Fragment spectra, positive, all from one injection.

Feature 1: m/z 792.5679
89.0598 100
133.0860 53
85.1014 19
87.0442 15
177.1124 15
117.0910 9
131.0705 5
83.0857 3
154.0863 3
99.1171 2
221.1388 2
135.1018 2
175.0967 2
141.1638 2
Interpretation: Tentatively CCCCCCCCCCOCCOCCOCCOCCOCCOCCOCCOCCOCCOCCOCCOCCOCCOCCO or a related isomer (C38H78O15, [M+NH4]+). Likely class: Organooxygen compounds. (p = 0.69). Eluted at 10.3 min.
Peaks:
- 177.1124 C8H17O4+
- 133.0860 C6H13O3+
- 131.0705 C6H11O3+
- 117.0910 C6H13O2+
- 89.0598 C4H9O2+
- 87.0442 C4H7O2+
- 85.1014 C6H13+
Candidates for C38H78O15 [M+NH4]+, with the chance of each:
- CCCCCCCCCCOCCOCCOCCOCCOCCOCCOCCOCCOCCOCCOCCOCCOCCOCCO (0.69)
- none of these (0.31)

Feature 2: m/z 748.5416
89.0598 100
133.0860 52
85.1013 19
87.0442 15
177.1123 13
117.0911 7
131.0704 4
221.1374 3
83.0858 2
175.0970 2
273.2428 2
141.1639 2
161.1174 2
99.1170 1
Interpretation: Tentatively CCCCCCCCCCOCCOCCOCCOCCOCCOCCOCCOCCOCCOCCOCCOCCOCCO or a related isomer (C36H74O14, [M+NH4]+). Likely class: Organooxygen compounds. (p = 0.59). Eluted at 10.3 min.
Peaks:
- 177.1123 C8H17O4+
- 133.0860 C6H13O3+
- 131.0704 C6H11O3+
- 117.0911 C6H13O2+
- 89.0598 C4H9O2+
- 87.0442 C4H7O2+
- 85.1013 C6H13+
Candidates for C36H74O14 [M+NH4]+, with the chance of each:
- CCCCCCCCCCOCCOCCOCCOCCOCCOCCOCCOCCOCCOCCOCCOCCOCCO (0.59)
- none of these (0.41)

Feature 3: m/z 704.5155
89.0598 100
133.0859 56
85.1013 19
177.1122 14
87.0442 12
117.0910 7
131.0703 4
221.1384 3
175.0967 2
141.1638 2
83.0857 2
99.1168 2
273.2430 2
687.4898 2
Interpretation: Tentatively CCCCCCCCCCOCCOCCOCCOCCOCCOCCOCCOCCOCCOCCOCCOCCO or a related isomer (C34H70O13, [M+NH4]+). Likely class: Organooxygen compounds. (p = 0.54). Eluted at 10.3 min.
Peaks:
- 177.1122 C8H17O4+
- 133.0859 C6H13O3+
- 117.0910 C6H13O2+
- 89.0598 C4H9O2+
- 87.0442 C4H7O2+
- 85.1013 C6H13+
Candidates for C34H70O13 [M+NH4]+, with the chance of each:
- CCCCCCCCCCOCCOCCOCCOCCOCCOCCOCCOCCOCCOCCOCCOCCO (0.54)
- none of these (0.46)

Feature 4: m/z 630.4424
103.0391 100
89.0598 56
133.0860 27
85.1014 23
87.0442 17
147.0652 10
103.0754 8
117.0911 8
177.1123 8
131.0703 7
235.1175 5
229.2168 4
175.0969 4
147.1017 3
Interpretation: Tentatively CCCCCCCCCCOCCOCCOCCOCCOCCOCCOCCOCCOCCOCC(=O)O or a related isomer (C30H60O12, [M+NH4]+). Likely class: Carboxylic acids and derivatives. (p = 0.68). Eluted at 10.4 min.
Peaks:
- 235.1175 C10H19O6+
- 229.2168 C14H29O2+
- 177.1123 C8H17O4+
- 147.0652 C6H11O4+
- 133.0860 C6H13O3+
- 131.0703 C6H11O3+
- 117.0911 C6H13O2+
- 103.0754 C5H11O2+
- 103.0391 C4H7O3+
- 89.0598 C4H9O2+
- 87.0442 C4H7O2+
- 85.1014 C6H13+
Candidates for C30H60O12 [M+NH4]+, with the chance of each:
- CCCCCCCCCCOCCOCCOCCOCCOCCOCCOCCOCCOCCOCC(=O)O (0.68)
- none of these (0.32)

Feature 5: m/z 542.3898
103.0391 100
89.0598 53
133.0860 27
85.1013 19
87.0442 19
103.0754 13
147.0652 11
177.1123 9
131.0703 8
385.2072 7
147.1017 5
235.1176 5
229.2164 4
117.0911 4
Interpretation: Tentatively CCCCCCCCCCOCCOCCOCCOCCOCCOCCOCCOCC(=O)O or a related isomer (C26H52O10, [M+NH4]+). Likely class: Carboxylic acids and derivatives. (p = 0.67). Eluted at 10.4 min.
Peaks:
- 385.2072 C16H33O10+
- 235.1176 C10H19O6+
- 229.2164 C14H29O2+
- 177.1123 C8H17O4+
- 147.1017 C7H15O3+
- 147.0652 C6H11O4+
- 133.0860 C6H13O3+
- 131.0703 C6H11O3+
- 117.0911 C6H13O2+
- 103.0754 C5H11O2+
- 103.0391 C4H7O3+
- 89.0598 C4H9O2+
- 87.0442 C4H7O2+
- 85.1013 C6H13+
Candidates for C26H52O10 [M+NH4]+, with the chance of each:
- CCCCCCCCCCOCCOCCOCCOCCOCCOCCOCCOCC(=O)O (0.67)
- none of these (0.33)

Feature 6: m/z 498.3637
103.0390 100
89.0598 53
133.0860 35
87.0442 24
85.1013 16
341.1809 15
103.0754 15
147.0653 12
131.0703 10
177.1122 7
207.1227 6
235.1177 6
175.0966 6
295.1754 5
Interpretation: Tentatively CCCCCCCCCCOCCOCCOCCOCCOCCOCCOCC(=O)O or a related isomer (C24H48O9, [M+NH4]+). (p = 0.64). Eluted at 10.4 min.
Peaks:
- 341.1809 C14H29O9+
- 295.1754 C13H27O7+
- 235.1177 C10H19O6+
- 207.1227 C9H19O5+
- 177.1122 C8H17O4+
- 175.0966 C8H15O4+
- 147.0653 C6H11O4+
- 133.0860 C6H13O3+
- 131.0703 C6H11O3+
- 103.0754 C5H11O2+
- 103.0390 C4H7O3+
- 89.0598 C4H9O2+
- 87.0442 C4H7O2+
- 85.1013 C6H13+
Candidates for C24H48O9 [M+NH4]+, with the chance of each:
- CCCCCCCCCCOCCOCCOCCOCCOCCOCCOCC(=O)O (0.64)
- none of these (0.36)

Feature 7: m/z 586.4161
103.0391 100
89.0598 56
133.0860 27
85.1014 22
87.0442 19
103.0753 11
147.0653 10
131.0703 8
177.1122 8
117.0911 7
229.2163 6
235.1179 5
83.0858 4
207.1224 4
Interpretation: Tentatively CCCCCCCCCCOCCOCCOCCOCCOCCOCCOCCOCCOCC(=O)O or a related isomer (C28H56O11, [M+NH4]+). (p = 0.60). Eluted at 10.4 min.
Peaks:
- 235.1179 C10H19O6+
- 229.2163 C14H29O2+
- 177.1122 C8H17O4+
- 147.0653 C6H11O4+
- 133.0860 C6H13O3+
- 131.0703 C6H11O3+
- 117.0911 C6H13O2+
- 103.0753 C5H11O2+
- 103.0391 C4H7O3+
- 89.0598 C4H9O2+
- 87.0442 C4H7O2+
- 85.1014 C6H13+
- 83.0858 C6H11+
Candidates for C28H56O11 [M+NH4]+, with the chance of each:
- CCCCCCCCCCOCCOCCOCCOCCOCCOCCOCCOCCOCC(=O)O (0.60)
- none of these (0.40)

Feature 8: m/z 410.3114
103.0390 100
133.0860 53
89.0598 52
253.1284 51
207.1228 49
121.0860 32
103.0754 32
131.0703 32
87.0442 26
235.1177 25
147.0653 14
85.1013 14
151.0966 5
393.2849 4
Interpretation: Tentatively 2-[2-[2-[2-(2-decoxyethoxy)ethoxy]ethoxy]ethoxy]acetic acid, CCCCCCCCCCOCCOCCOCCOCCOCC(=O)O or a related isomer (C20H40O7, [M+NH4]+). Likely class: Carboxylic acids and derivatives. (p = 0.62). Eluted at 10.4 min.
Peaks:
- 253.1284 C10H21O7+
- 207.1228 C9H19O5+
- 151.0966 C6H15O4+
- 147.0653 C6H11O4+
- 133.0860 C6H13O3+
- 131.0703 C6H11O3+
- 121.0860 C5H13O3+
- 103.0754 C5H11O2+
- 103.0390 C4H7O3+
- 89.0598 C4H9O2+
- 87.0442 C4H7O2+
- 85.1013 C6H13+
Candidates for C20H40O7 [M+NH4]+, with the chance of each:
- 2-[2-[2-[2-(2-decoxyethoxy)ethoxy]ethoxy]ethoxy]acetic acid, CCCCCCCCCCOCCOCCOCCOCCOCC(=O)O (0.62)
- none of these (0.38)

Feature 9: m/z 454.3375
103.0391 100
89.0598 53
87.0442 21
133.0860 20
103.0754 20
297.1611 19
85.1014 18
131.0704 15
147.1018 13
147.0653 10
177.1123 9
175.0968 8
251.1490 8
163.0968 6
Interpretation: Tentatively CCCCCCCCCCOCCOCCOCCOCCOCCOCC(=O)O or a related isomer (C22H44O8, [M+NH4]+). Likely class: Carboxylic acids and derivatives. (p = 0.54). Eluted at 10.4 min.
Peaks:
- 251.1490 C11H23O6+
- 177.1123 C8H17O4+
- 175.0968 C8H15O4+
- 163.0968 C7H15O4+
- 147.1018 C7H15O3+
- 147.0653 C6H11O4+
- 133.0860 C6H13O3+
- 131.0704 C6H11O3+
- 103.0754 C5H11O2+
- 103.0391 C4H7O3+
- 89.0598 C4H9O2+
- 87.0442 C4H7O2+
- 85.1014 C6H13+
Candidates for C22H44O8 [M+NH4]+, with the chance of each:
- CCCCCCCCCCOCCOCCOCCOCCOCCOCC(=O)O (0.54)
- none of these (0.46)

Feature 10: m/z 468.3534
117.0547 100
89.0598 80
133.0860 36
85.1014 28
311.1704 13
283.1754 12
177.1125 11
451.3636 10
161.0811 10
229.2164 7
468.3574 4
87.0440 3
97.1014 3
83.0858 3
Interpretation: Likely formula C23H46O8 ([M+NH4]+, ion C23H50NO8+). (p = 0.81). Eluted at 10.8 min.
Peaks:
- 468.3574 precursor
- 311.1704 C13H27O8+
- 283.1754 C12H27O7+
- 229.2164 C14H29O2+
- 177.1125 C8H17O4+
- 161.0811 C7H13O4+
- 133.0860 C6H13O3+
- 117.0547 C5H9O3+
- 89.0598 C4H9O2+
- 85.1014 C6H13+
Candidates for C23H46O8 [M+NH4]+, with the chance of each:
- CCCCCCCCCCOCCOCCOCCOCCOCCOCC(=O)OC (0.16)
- none of these (0.84)

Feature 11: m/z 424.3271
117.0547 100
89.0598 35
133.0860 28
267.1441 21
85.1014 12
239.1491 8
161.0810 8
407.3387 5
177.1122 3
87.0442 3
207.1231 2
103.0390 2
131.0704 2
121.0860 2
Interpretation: Likely CCCCCCCCCCOCCOCCOCCOCCOCC(=O)OC or a close isomer (C21H42O7, [M+NH4]+). Likely class: Carboxylic acids and derivatives. (p = 0.73). Eluted at 10.8 min.
Peaks:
- 267.1441 C11H23O7+
- 239.1491 C10H23O6+
- 161.0810 C7H13O4+
- 133.0860 C6H13O3+
- 117.0547 C5H9O3+
- 89.0598 C4H9O2+
- 85.1014 C6H13+
Candidates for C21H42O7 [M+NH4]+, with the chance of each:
- CCCCCCCCCCOCCOCCOCCOCCOCC(=O)OC (0.73)
- none of these (0.27)

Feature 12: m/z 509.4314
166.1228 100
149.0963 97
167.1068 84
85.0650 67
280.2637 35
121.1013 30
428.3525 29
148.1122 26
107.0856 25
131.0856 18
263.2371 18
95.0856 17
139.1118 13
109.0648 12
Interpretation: Tentative composition C30H57N2O4+. (p = 0.82). Eluted at 11.1 min.
Peaks:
- 428.3525 C28H46NO2+
- 280.2637 C18H34NO+
- 263.2371 C18H31O+
- 167.1068 C10H15O2+
- 166.1228 C10H16NO+
- 149.0963 C10H13O+
- 148.1122 C10H14N+
- 139.1118 C9H15O+
- 131.0856 C10H11+
- 121.1013 C9H13+
- 109.0648 C7H9O+
- 107.0856 C8H11+
- 95.0856 C7H11+
- 85.0650 C5H9O+

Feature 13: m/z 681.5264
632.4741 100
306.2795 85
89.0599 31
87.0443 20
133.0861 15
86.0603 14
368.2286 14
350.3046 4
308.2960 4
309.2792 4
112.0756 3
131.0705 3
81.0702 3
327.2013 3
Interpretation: By mass alone: 133.0861 C6H13O3+, 89.0599 C4H9O2+, 87.0443 C4H7O2+, 86.0603 C4H8NO+. Tentative formulas, best first: C35H73N2O10+ (95% of fragment height). Eluted at 11.2 min.

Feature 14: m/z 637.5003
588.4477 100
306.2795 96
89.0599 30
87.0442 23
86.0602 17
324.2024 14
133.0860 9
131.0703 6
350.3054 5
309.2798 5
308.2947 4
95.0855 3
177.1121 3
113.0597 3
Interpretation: By mass alone: 133.0860 C6H13O3+, 131.0703 C6H11O3+, 89.0599 C4H9O2+, 87.0442 C4H7O2+, 86.0602 C4H8NO+. Tentative formulas, best first: C33H69N2O9+ (100% of fragment height). Eluted at 11.2 min.

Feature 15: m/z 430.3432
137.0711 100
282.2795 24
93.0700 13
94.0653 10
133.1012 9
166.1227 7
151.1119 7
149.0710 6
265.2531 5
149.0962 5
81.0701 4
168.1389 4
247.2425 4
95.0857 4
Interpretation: Tentative formulas, best first: C26H44N3O2+ (100% of fragment height). Top candidate: [M+H]+ of C26H43N3O2. Under C26H44N3O2+: fragments: 282.2795 C18H36NO+, 265.2531 C18H33O+, 247.2425 C18H31+, 168.1389 C10H18NO+, 166.1227 C10H16NO+, 151.1119 C10H15O+, 149.0962 C10H13O+, 149.0710 C8H9N2O+, 137.0711 C7H9N2O+, 133.1012 C10H13+, 95.0857 C7H11+, 94.0653 C6H8N+, 93.0700 C7H9+, 81.0701 C6H9+. Eluted at 11.5 min.

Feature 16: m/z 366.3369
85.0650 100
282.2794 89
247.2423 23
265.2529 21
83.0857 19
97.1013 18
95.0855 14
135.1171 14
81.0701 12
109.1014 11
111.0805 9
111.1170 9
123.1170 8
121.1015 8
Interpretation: Likely formula C23H43NO2 ([M+H]+, ion C23H44NO2+). (p = 0.74). Eluted at 11.6 min.
Peaks:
- 282.2794 C18H36NO+
- 265.2529 C18H33O+
- 247.2423 C18H31+
- 135.1171 C10H15+
- 123.1170 C9H15+
- 121.1015 C9H13+
- 111.1170 C8H15+
- 111.0805 C7H11O+
- 109.1014 C8H13+
- 97.1013 C7H13+
- 95.0855 C7H11+
- 85.0650 C5H9O+
- 83.0857 C6H11+
- 81.0701 C6H9+

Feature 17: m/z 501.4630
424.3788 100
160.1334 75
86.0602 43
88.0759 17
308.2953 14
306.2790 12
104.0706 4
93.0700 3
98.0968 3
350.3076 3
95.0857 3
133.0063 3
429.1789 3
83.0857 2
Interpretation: Tentative formulas, best first: C29H61N2O4+ (69% of fragment height). Under C29H61N2O4+: fragments: 424.3788 C26H50NO3+, 160.1334 C8H18NO2+, 88.0759 C4H10NO+, 86.0602 C4H8NO+. Eluted at 12.2 min.

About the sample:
Source given for the study: environmental samples
Acquired on: Q Exactive
Study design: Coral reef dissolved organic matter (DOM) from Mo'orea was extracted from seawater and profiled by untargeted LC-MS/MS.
Method: Q Exactive LC-MS/MS, PPL extract
Setting: coral reef, Mo'orea
Material: seawater DOM (PPL extract)
Data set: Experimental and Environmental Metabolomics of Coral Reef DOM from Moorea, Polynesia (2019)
